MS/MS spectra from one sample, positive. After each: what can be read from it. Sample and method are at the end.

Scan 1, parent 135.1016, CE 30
72.0815	10.4
73.0655	100.0 "C4H9O+ (C2H6O2 lost)"
74.0688	2.0
86.0970	7.5
87.1003	12.0
88.0219	4.9
88.0583	11.8
88.0761	1.8
88.1036	4.8
89.0602	16.4 "C4H9O2+ (C2H6O lost)"
90.1103	8.6
91.0547	8.9
98.0969	1.8
107.0492	1.2
116.0982	6.2
116.1072	1.3
118.0652	7.3
119.0494	1.4
Assignment: [M+H]+ of C6H14O3; a weak lead is 2-(2-Ethoxyethoxy)ethanol, CCOCCOCCO or something close to it. Estimated probability 0.51. Eluted at 1.6 min.
Chance of each structure for C6H14O3 [M+H]+: 2-(2-Ethoxyethoxy)ethanol, CCOCCOCCO, p=0.33; something else, p=0.67

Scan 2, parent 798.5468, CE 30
81.0704	5.2 "C6H9+"
83.0861	3.4
95.0859	7.5 "C7H11+"
97.1016	3.4
109.1014	8.6 "C8H13+"
113.0963	6.2 "C7H13O+"
137.0960	3.6
308.2940	5.6 "C20H38NO+"
312.2892	8.0 "C19H38NO2+"
326.3047	23.1 "C20H40NO2+"
327.3082	4.5
520.5081	11.9 "C34H66NO2+"
521.5112	4.5
532.5291	3.9
532.5620	3.5
533.5653	3.6
538.5185	100.0 "C34H68NO3+"
539.5218	38.8
Assignment: Tentatively the lipid PI-Cer 34:0;O3 (C40H80NO12P, [M+H]+). Estimated probability 0.59. Eluted at 1.9 min.

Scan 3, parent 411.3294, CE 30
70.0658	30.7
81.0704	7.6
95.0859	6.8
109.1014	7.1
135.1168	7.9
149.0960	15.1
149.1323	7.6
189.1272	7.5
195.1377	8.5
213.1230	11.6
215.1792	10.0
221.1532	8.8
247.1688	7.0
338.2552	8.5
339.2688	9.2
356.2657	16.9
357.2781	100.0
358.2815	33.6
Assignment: Ion formula C24H44NO4+; adduct and structure open. What was isolated is the M+1 isotope of that ion. Estimated probability 0.98. Eluted at 2.1 min.

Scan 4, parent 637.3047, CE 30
57.0707	28.0 "C4H9+"
59.0500	9.8 "C3H7O+"
81.0704	5.1 "C6H9+"
83.0496	6.8 "C5H7O+"
95.0859	5.7 "C7H11+"
145.0606	12.3
147.1166	12.1 "C11H15+"
239.0463	8.5 "C11H12O4P+"
337.0229	45.5 "C11H15O8P2+"
338.0265	4.8
393.0854	54.5 "C15H23O8P2+"
394.0890	8.7
469.1168	21.7 "C21H27O8P2+"
470.1201	5.2
525.1793	91.2 "C25H35O8P2+"
526.1826	26.0
581.2417	100.0 "C29H43O8P2+ (C4H8 lost)"
582.2452	35.9
Assignment: Tentative composition C33H51O8P2+. Estimated probability 0.58. Eluted at 2.0 min.
Chance of each structure for C33H50O8P2 [M+H]+: CC(C)(C)c1ccc(OP2(=O)OCC3(CO2)COP(=O)(Oc2ccc(C(C)(C)C)cc2C(C)(C)C)OC3)c(C(C)(C)C)c1, p=0.47; something else, p=0.53

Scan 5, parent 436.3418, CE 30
57.0708	63.3 "C4H9+"
69.0706	46.0 "C5H9+"
70.0659	61.7
71.0863	48.6 "C5H11+"
81.0705	59.9 "C6H9+"
86.0970	41.6
89.0602	57.3
95.0860	67.4 "C7H11+"
109.1015	63.8 "C8H13+"
116.0708	83.2
123.1170	55.7 "C9H15+"
137.0597	56.2 "C8H9O2+"
141.0785	49.9
165.0909	57.7 "C10H13O2+"
202.1071	40.5 "C9H16NO4+"
283.0300	100.0
285.0093	46.0
301.0406	83.9
Assignment: Tentative composition C26H46NO4+. Estimated probability 0.90. Eluted at 2.1 min.

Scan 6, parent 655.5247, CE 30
60.0452	22.9 "C2H6NO+"
81.0704	13.0 "C6H9+"
83.0861	13.2 "C6H11+"
95.0859	14.5 "C7H11+"
97.1016	17.2 "C7H13+"
106.0501	74.1 "C3H8NO3+"
109.1014	11.4 "C8H13+"
123.1169	9.7 "C9H15+"
145.0606	100.0 "C5H9N2O3+"
163.0711	10.7 "C5H11N2O4+"
233.2260	23.0 "C17H29+"
251.2365	31.8 "C17H31O+"
280.2630	55.8 "C18H34NO+"
281.2662	9.5
308.2578	28.5 "C19H34NO2+"
326.2685	11.2 "C19H36NO3+"
395.2897	21.3 "C22H39N2O4+"
413.3002	12.2 "C22H41N2O5+"
Assignment: Ion C37H71N2O7+, likely [M+H]+ of C37H70N2O7; structure open. Estimated probability 0.99. Eluted at 1.8 min.
Chance of each structure for C37H70N2O7 [M+H]+: CC(C)CCCCCCCCCCCC(=O)OC(CCCCCCCCCCCC(C)C)CC(=O)NCC(=O)NC(CO)C(=O)O, p=0.30; NAGlySer 15:0/17:0, CCCCCCCCCCCCCCC(=O)OC(CCCCCCCC)CCCCCCCC(=O)NCC(=O)NC(CO)C(=O)O, p=0.03; something else, p=0.67

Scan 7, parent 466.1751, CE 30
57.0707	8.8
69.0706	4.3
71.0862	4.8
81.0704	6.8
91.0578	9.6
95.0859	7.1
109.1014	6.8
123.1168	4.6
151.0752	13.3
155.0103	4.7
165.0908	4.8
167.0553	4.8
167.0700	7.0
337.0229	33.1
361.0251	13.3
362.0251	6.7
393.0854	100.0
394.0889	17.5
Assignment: By mass alone: 109.1014 C8H13+, 95.0859 C7H11+, 81.0704 C6H9+. Eluted at 2.0 min.

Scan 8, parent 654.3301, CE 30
57.0707	8.2 "C4H9+"
60.0452	6.0
97.1015	6.4 "C7H13+"
106.0501	20.0
145.0606	28.4
233.2260	6.8 "C17H29+"
251.2365	9.9 "C17H31O+"
280.2629	17.0 "C18H34NO+"
308.2577	8.1 "C19H34NO2+"
337.0229	7.9 "C11H15O8P2+"
393.0854	15.4 "C15H23O8P2+"
395.2895	7.3
525.1792	43.9 "C25H35O8P2+"
526.1826	11.8
581.2415	100.0 "C29H43O8P2+ (C4H11N lost)"
582.2450	35.2
637.3040	14.5 "C33H51O8P2+ (NH3 lost)"
638.3075	6.1
Assignment: Tentative composition C33H54NO8P2+. This spectrum alone may not be enough to confirm it. Estimated probability 0.54. Eluted at 2.0 min.

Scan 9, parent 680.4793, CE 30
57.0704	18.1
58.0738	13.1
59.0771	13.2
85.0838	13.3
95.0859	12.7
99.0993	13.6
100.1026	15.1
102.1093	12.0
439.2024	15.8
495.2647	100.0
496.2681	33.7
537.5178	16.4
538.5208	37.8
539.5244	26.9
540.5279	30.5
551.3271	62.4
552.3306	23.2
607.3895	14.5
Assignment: Ion formula C42H67NO4P+; adduct and structure open. Another ion of the same compound would help confirm this. Eluted at 2.0 min.

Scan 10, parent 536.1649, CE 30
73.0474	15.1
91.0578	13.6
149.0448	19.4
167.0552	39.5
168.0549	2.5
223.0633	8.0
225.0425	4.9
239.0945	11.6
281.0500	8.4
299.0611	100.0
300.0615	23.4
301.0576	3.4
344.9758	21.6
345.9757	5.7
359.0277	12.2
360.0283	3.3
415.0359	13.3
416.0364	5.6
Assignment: Likely siloxane background ion. Estimated probability 0.95. Eluted at 2.1 min.

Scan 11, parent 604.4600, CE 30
57.0707	12.3 "C4H9+"
69.0706	9.8 "C5H9+"
71.0862	11.3 "C5H11+"
81.0704	17.8 "C6H9+"
83.0860	12.8 "C6H11+"
95.0859	20.1 "C7H11+"
97.1015	11.9 "C7H13+"
109.1014	17.2 "C8H13+"
123.1168	9.7 "C9H15+"
124.0063	24.0 "C2H6NO3S+"
253.2157	51.3 "C16H29O2+"
254.2190	8.3
270.2422	9.1 "C16H32NO2+"
334.2403	100.0 "C17H36NO3S+"
335.2436	17.4
348.2560	13.3 "C18H38NO3S+"
352.2509	9.8 "C17H38NO4S+"
586.4484	12.9
Assignment: Ion C33H66NO6S+, likely [M+H]+ of C33H65NO6S; structure open. Estimated probability 0.83. The spectrum may be mixed. Eluted at 1.9 min.

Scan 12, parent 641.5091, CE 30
60.0452	22.3 "C2H6NO+"
69.0706	9.6 "C5H9+"
81.0704	13.6 "C6H9+"
83.0861	13.4 "C6H11+"
95.0859	11.2 "C7H11+"
97.1015	15.6 "C7H13+"
106.0501	65.5 "C3H8NO3+"
109.1013	8.6 "C8H13+"
121.1012	9.1 "C9H13+"
145.0606	100.0 "C5H9N2O3+"
163.0711	11.3 "C5H11N2O4+"
237.2209	90.3 "C16H29O+"
238.2243	14.4
266.2473	44.2 "C17H32NO+"
294.2422	28.6 "C18H32NO2+"
312.2527	14.5 "C18H34NO3+"
381.2740	20.7 "C21H37N2O4+"
399.2846	11.2 "C21H39N2O5+"
Assignment: Ion C36H69N2O7+, likely [M+H]+ of C36H68N2O7; structure open. Estimated probability 0.99. Eluted at 1.8 min.
Chance of each structure for C36H68N2O7 [M+H]+: CC(C)CCCCCCCCCCCC(=O)OC(CCCCCCCCCCC(C)C)CC(=O)NCC(=O)NC(CO)C(=O)O, p=0.10; Topostin D (D640), CCCCCCCCCCCCCC(CC(=O)NCC(=O)NC(CO)C(=O)O)OC(=O)CCCCCCCCCCCC(C)C, p=0.08; something else, p=0.82

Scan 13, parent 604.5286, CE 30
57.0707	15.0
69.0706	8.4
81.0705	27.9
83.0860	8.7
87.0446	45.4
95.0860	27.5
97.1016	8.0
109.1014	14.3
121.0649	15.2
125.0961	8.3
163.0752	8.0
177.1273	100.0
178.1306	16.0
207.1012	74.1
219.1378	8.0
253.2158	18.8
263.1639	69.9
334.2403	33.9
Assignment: Tentative formulas, best first: C38H70NO4+ (score 0.85, explains 85%). Assuming C38H70NO4+: main product ions: 263.1639 C16H23O3+, 253.2158 C16H29O2+, 219.1378 C14H19O2+, 207.1012 C12H15O3+, 177.1273 C12H17O+, 163.0752 C10H11O2+, 125.0961 C8H13O+, 121.0649 C8H9O+, 109.1014 C8H13+, 97.1016 C7H13+, 95.0860 C7H11+, 87.0446 C4H7O2+, 83.0860 C6H11+, 81.0705 C6H9+, 69.0706 C5H9+, 57.0707 C4H9+. Eluted at 1.8 min.

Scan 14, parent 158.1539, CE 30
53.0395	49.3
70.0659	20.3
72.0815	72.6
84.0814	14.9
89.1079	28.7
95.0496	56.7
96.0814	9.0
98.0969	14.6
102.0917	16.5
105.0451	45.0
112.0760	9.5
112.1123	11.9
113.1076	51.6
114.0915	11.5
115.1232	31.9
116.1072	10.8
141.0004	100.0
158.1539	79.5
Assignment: Ion C9H20NO+, likely [M+H]+ of C9H19NO; structure open. The spectrum may be mixed. Eluted at 1.7 min.

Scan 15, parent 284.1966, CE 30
57.0343	39.0 "C3H5O+"
57.0708	100.0 "C4H9+"
69.0705	50.9 "C5H9+"
71.0863	87.5 "C5H11+"
81.0705	35.8 "C6H9+"
83.0861	51.6 "C6H11+"
85.1018	70.0 "C6H13+"
95.0859	73.6 "C7H11+"
97.1016	56.6 "C7H13+"
109.1014	60.6 "C8H13+"
111.1171	39.3 "C8H15+"
193.1336	55.0 "C11H17N2O+ (C3H9NO2 lost)"
212.0948	16.3
221.1283	17.0 "C12H17N2O2+ (C2H9NO lost)"
225.0785	38.9
229.2157	20.8
239.1389	95.4 "C12H19N2O3+ (C2H7N lost)"
282.2787	81.2
Assignment: Tentative composition C14H26N3O3+. A better scan would help confirm this. Estimated probability 0.79. Eluted at 1.8 min.

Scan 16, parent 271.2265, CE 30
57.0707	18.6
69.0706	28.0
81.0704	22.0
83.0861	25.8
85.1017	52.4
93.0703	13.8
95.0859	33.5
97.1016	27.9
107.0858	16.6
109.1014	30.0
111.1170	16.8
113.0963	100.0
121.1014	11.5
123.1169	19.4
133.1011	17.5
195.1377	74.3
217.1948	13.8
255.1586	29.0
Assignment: Precursor loses 3 H2O to 217.1948. By mass alone: 123.1169 C9H15+, 113.0963 C7H13O+, 111.1170 C8H15+, 109.1014 C8H13+, 97.1016 C7H13+, 95.0859 C7H11+, 85.1017 C6H13+, 83.0861 C6H11+, 81.0704 C6H9+, 69.0706 C5H9+. Eluted at 2.1 min.

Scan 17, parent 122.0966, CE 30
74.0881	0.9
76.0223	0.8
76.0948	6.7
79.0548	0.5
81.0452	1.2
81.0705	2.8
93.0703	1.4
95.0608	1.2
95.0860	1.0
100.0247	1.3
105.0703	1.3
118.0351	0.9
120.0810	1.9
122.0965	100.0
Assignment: Tentative composition C8H12N+. Another ion of the same compound would help confirm this. Eluted at 1.6 min.

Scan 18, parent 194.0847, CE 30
67.0550	8.7 "C5H7+"
69.0706	8.7 "C5H9+"
72.0815	55.8 "C4H10N+"
81.0705	23.9 "C6H9+"
93.0703	15.5 "C7H9+"
95.0860	14.6 "C7H11+ (H5NO3S lost)"
107.0859	9.8
121.1015	7.2
123.0111	16.6 "C3H7O3S+ (C4H9N lost)"
133.1012	16.3
135.1168	21.9
147.0803	11.2
147.1165	10.8
149.1324	11.0
167.0703	8.2
175.1480	10.8
177.1269	7.7
194.0844	100.0 "precursor"
Assignment: Ion formula C7H16NO3S+; adduct and structure open. A better scan would help confirm this. Estimated probability 0.93. Eluted at 1.9 min.
Chance of each structure: C=C[N+](C)(C)CCCS(=O)(=O)O as [M]+ (in silico), p=0.12; 3-[2-hydroxypropyl(methyl)amino]propane-1-sulfonic acid, CC(O)CN(C)CCCS(=O)(=O)O as [M+H-H2O]+, p=0.06; C[N+](C)(CCO)CCCS(=O)(=O)[O-] as [M+H-H2O]+, p=0.05; something else, p=0.77

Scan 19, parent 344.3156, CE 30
57.0708	76.1 "C4H9+"
69.0706	42.4 "C5H9+"
71.0863	48.1 "C5H11+"
73.0475	51.3
81.0705	50.0 "C6H9+"
83.0861	36.8 "C6H11+"
86.0969	42.1
91.0578	100.0
95.0859	58.4 "C7H11+"
97.1016	37.8 "C7H13+"
109.1014	49.3 "C8H13+"
123.1169	31.4 "C9H15+"
160.0789	41.6
182.9602	42.5
226.2162	32.0 "C14H28NO+"
283.0300	43.1
285.0094	75.3
285.1955	70.0
Assignment: Ion formula C20H42NO3+; adduct and structure open. Estimated probability 0.91. Eluted at 2.1 min.

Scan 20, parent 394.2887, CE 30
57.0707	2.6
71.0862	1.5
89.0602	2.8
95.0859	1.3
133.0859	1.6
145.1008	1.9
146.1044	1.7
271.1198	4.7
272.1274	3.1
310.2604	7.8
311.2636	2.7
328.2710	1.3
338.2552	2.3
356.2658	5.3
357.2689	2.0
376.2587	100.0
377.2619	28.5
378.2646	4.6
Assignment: Tentatively CC(C)(C)C(=O)Nc1cc(NC(=O)C(C)(C)C)cc(NC(=O)C(C)(C)C)c1 (C21H33N3O3, [M+NH4]+). What was isolated is the M+1 isotope of that ion. Estimated probability 0.61. Eluted at 2.1 min.

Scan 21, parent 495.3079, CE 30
57.0344	4.1 "C3H5O+"
57.0708	6.5 "C4H9+"
67.0550	7.1 "C5H7+"
69.0707	7.8 "C5H9+"
71.0863	5.2 "C5H11+"
81.0704	13.4 "C6H9+"
83.0861	9.5 "C6H11+"
95.0860	15.9 "C7H11+"
97.1016	8.6 "C7H13+"
98.9846	42.4 "H4O4P+"
109.1015	10.8 "C8H13+"
111.1171	4.8 "C8H15+"
121.1013	6.3 "C9H13+"
123.1169	4.7 "C9H15+"
135.1168	4.6 "C10H15+"
155.0103	100.0 "C3H8O5P+"
173.0208	16.1 "C3H10O6P+"
229.0469	5.8 "C6H14O7P+"
Assignment: Ion C24H48O8P+, likely [M+H]+ of C24H47O8P; structure open. Estimated probability 0.98. Eluted at 1.9 min.

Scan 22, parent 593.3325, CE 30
124.0757	5.8 "C7H10NO+"
180.1016	100.0 "C10H14NO2+"
181.1049	7.3
299.1747	1.5
301.1541	2.4
303.1696	31.5 "C17H23N2O3+"
304.1731	4.9
343.1645	43.7 "C19H23N2O4+"
344.1716	73.8
345.1756	13.3
466.2326	1.4
467.2389	1.6
468.2483	16.5 "C26H34N3O5+"
469.2538	9.7
470.2612	3.4
593.3321	6.9 "precursor"
Assignment: [M+H]+ of C33H44N4O6; a weak lead is Urobilinogen, CCC1=C(C)C(Cc2[nH]c(Cc3[nH]c(CC4NC(=O)C(C)=C4CC)c(C)c3CCC(=O)O)c(CCC(=O)O)c2C)NC1=O or something close to it. Estimated probability 0.51. Eluted at 2.1 min.
Chance of each structure for C33H44N4O6 [M+H]+: Urobilinogen, CCC1=C(C)C(Cc2[nH]c(Cc3[nH]c(CC4NC(=O)C(C)=C4CC)c(C)c3CCC(=O)O)c(CCC(=O)O)c2C)NC1=O, p=0.37; CCC1=C(C)C(Cc2[nH]c(Cc3[nH]c(CC4NC(=O)C(CC)=C4C)c(C)c3CCC(=O)O)c(CCC(=O)O)c2C)NC1=O, p=0.06; something else, p=0.57

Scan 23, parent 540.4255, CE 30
57.0707	12.6 "C4H9+"
69.0706	11.2 "C5H9+"
71.0862	9.6 "C5H11+"
76.0400	18.2 "C2H6NO2+"
81.0704	17.6 "C6H9+"
83.0861	13.8 "C6H11+"
95.0859	15.8 "C7H11+"
97.1015	13.7 "C7H13+"
102.0916	10.2 "C5H12NO+"
109.1014	11.3 "C8H13+"
111.1170	6.3 "C8H15+"
121.1013	7.2 "C9H13+"
123.1169	45.0 "C9H15+"
135.1167	6.3 "C10H15+"
283.2625	20.1 "C18H35O2+"
340.3203	100.0 "C21H42NO2+"
341.3238	22.5
540.4246	6.9 "precursor"
Assignment: Tentative composition C31H58NO6+. This spectrum alone may not be enough to confirm it. Estimated probability 0.62. Eluted at 1.9 min.

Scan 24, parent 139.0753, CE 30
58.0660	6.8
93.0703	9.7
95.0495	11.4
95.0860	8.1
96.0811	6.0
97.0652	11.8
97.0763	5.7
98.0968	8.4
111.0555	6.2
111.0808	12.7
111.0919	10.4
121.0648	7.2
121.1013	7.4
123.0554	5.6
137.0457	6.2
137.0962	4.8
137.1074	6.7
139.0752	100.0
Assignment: Ion C8H11O2+, likely [M+H]+ of C8H10O2; structure open. The spectrum may be mixed. Eluted at 1.7 min.

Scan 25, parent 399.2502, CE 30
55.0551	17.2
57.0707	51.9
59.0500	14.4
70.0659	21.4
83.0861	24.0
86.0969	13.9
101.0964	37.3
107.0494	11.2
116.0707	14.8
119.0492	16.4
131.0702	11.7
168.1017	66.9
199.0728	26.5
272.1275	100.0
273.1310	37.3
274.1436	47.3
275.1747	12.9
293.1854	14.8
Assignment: By mass alone: 131.0702 C6H11O3+, 116.0707 C5H10NO2+, 107.0494 C7H7O+, 101.0964 C6H13O+, 86.0969 C5H12N+, 83.0861 C6H11+, 70.0659 C4H8N+. Eluted at 2.1 min.

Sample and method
Organism or sample type: Mus musculus gut microbiota
Mass spectrometer: Thermo Q Exactive Orbitrap
Run details: dose: 4 g/L; time: 24 h; method: HILIC positive mode; material: culture medium of fecal microbiota; treatment: 13C-inulin; matrix: Media
Project: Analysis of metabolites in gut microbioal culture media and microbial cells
